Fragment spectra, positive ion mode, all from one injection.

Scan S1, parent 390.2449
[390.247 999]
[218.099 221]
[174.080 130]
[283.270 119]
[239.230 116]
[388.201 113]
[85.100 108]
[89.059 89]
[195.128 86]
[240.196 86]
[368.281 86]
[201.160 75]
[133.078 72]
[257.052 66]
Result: Tentatively Dalcetrapib, CCC(CC)CC1(C(=O)Nc2ccccc2SC(=O)C(C)C)CCCCC1 or a related isomer (C23H35NO2S, [M+H]+). Observed at 7.4 min.

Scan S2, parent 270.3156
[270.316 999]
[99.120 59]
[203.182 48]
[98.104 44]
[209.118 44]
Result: Composition C18H40N+; not identified further. Observed at 8.5 min.

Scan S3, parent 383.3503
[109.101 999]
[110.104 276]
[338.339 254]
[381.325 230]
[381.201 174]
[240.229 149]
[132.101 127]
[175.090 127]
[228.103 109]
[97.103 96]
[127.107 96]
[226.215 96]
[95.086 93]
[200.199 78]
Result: Composition C24H47O3+; not identified further. This scan alone may not settle the call. Observed at 7.8 min.

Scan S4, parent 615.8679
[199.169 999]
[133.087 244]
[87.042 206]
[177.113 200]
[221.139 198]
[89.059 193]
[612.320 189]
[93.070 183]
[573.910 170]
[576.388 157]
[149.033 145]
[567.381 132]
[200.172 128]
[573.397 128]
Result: By mass alone: 93.070 C7H9+, 89.059 C4H9O2+. Possible markers: 89.059 (polyethylene glycol unit). Observed at 6.0 min.

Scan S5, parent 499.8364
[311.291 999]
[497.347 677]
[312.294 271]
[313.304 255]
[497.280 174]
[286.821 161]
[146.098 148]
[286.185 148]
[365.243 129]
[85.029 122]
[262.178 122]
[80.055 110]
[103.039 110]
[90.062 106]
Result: By mass alone: 103.039 C4H7O3+, 85.029 C4H5O2+. Observed at 7.9 min.

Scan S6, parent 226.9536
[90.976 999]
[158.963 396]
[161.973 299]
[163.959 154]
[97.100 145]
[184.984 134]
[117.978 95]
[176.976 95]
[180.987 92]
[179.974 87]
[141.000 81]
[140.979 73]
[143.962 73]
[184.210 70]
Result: Likely inorganic or metal-containing ion. Observed at 10.5 min.

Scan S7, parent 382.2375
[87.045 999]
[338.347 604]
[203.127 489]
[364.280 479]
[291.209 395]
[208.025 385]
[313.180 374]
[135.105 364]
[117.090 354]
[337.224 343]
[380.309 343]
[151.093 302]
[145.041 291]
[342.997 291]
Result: Tentative composition C24H32NO3+. Observed at 9.9 min.

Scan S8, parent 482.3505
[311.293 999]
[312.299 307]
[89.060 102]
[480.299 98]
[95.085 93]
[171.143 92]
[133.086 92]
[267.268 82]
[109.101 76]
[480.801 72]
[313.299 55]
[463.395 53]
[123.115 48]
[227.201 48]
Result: By mass alone: 109.101 C8H13+, 95.085 C7H11+, 89.060 C4H9O2+. Observed at 7.9 min.

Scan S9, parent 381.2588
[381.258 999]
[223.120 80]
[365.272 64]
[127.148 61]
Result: Tentative composition C20H38NaO5+. This ion alone may not settle the call. Observed at 7.5 min.

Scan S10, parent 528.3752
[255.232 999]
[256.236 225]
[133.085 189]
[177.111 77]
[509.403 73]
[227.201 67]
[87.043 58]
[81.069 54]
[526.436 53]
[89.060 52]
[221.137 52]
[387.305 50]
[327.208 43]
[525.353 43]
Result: By mass alone: 89.060 C4H9O2+, 87.043 C4H7O2+, 81.069 C6H9+. Observed at 6.7 min.

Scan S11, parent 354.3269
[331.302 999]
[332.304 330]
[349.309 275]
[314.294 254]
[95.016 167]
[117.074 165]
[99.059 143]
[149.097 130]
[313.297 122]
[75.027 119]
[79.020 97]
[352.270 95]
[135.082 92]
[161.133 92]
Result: Unknown. Observed at 7.2 min.

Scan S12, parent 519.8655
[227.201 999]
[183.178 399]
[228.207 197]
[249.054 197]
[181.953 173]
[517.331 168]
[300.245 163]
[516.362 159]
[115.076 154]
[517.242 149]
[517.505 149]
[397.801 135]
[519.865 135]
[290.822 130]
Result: By mass alone: 115.076 C6H11O2+. Observed at 8.8 min.

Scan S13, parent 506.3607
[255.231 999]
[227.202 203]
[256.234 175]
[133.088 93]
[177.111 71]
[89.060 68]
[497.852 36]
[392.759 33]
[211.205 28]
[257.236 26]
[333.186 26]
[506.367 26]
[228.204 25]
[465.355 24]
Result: Ranked ion formulas (unconfirmed): C26H53NO6P+ (score 0.23, explains 56%). By mass alone: 89.060 C4H9O2+. Observed at 6.7 min.

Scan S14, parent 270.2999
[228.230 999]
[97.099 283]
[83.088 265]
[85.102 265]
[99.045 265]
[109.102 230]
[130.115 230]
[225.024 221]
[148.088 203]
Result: Not annotated. Observed at 7.3 min.

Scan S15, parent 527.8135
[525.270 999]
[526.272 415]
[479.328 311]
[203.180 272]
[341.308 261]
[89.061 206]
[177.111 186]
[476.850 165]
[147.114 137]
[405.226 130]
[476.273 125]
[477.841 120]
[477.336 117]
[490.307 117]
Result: No annotation. Observed at 6.0 min.

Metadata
Source: Homo sapiens
MS platform: maXis impact HD
Material: stool (fecal swab)
Extract: 90% ethanol-water
Method: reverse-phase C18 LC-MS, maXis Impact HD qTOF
Data set: American Gut Phase 1 - Metabolomics
Tags: human, stool, fecal, metabolome
Accession: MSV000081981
